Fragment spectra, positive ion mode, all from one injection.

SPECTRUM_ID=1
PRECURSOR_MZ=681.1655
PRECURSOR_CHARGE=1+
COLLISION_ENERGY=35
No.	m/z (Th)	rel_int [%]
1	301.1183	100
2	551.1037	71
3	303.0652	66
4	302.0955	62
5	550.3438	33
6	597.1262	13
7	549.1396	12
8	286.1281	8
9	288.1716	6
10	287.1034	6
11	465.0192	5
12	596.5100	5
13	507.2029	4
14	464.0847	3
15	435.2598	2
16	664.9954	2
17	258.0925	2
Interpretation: Best ion formula, uncertain: C30H33O18+. A better scan would help confirm this. Eluted at 48.7 min.

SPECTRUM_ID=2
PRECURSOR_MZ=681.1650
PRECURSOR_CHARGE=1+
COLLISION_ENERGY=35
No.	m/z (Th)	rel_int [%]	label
1	301.0729	100
2	302.0775	74	C16H14O6+•
3	551.1396	73	C25H27O14+
4	303.1182	71	C24H15+
5	550.3748	40
6	549.1425	12
7	597.1693	11
8	286.0770	9
9	288.1216	6
10	507.2211	5
11	465.1660	5
12	596.4121	5
13	287.1284	5	C17H19O4+
14	258.0497	4
15	464.0461	4
16	665.1476	3
17	505.0358	3
18	259.1326	2
Interpretation: Best ion formula, uncertain: C30H33O18+. Eluted at 48.8 min.

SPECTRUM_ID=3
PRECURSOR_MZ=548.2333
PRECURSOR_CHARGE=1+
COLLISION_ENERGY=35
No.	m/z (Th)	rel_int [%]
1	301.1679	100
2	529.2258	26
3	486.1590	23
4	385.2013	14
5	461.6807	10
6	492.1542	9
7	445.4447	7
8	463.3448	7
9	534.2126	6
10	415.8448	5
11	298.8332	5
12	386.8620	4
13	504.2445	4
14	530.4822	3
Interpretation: Ranked ion formulas (unconfirmed): C24H38NO13+ (score 0.29, explains 43%). Eluted at 48.8 min.

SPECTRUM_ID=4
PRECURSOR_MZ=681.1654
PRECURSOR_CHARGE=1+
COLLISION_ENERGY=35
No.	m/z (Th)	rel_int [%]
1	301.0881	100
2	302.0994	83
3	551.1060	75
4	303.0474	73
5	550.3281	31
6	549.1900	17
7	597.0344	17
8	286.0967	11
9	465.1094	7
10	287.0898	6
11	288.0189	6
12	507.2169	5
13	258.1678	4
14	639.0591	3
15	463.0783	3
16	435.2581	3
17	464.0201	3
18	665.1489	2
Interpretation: Best ion formula, uncertain: C30H33O18+. A better scan would help confirm this. Eluted at 48.8 min.

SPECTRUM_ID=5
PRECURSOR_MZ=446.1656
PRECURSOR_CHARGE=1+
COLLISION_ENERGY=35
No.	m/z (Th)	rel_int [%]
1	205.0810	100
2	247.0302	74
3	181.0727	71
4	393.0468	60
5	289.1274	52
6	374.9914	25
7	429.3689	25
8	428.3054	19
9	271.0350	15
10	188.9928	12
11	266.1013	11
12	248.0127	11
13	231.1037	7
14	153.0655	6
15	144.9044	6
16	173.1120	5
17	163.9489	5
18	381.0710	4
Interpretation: Neutral losses: C6H12O6 to 266.1013. Ranked ion formulas (unconfirmed): C16H30N3NaO8P+ (score 0.29, explains 65%). Eluted at 49.2 min.

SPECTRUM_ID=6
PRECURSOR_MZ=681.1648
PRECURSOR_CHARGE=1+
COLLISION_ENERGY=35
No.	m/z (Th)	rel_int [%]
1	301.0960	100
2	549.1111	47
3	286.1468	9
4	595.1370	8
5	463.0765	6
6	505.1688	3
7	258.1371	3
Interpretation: Best ion formula, uncertain: C30H33O18+. A better scan would help confirm this. Some main peaks are unassigned, so the spectrum may be mixed. Eluted at 49.2 min.

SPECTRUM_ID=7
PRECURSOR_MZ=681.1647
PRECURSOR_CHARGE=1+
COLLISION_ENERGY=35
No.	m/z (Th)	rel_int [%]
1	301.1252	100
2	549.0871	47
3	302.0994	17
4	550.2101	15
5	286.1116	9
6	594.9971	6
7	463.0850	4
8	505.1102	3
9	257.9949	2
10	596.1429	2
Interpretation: Best ion formula, uncertain: C30H33O18+. A better scan would help confirm this. Eluted at 49.3 min.

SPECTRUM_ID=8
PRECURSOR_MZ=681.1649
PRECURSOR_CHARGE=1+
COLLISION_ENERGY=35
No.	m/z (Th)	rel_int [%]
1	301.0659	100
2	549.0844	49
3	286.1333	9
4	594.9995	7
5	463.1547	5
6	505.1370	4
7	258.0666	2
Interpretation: Best ion formula, uncertain: C30H33O18+. Eluted at 49.3 min.

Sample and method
Listed for the study as a whole: Petroselinum crispum, blank sample
Mass spectrometer: LTQ-FT (Thermo Fisher Scientific)
Sample: treatment: greenhouse grown; organism: Petroselinum crispum; cultivar: Paramount; tissue: shoot
Data set: LC-MS analysis of parsley
Repository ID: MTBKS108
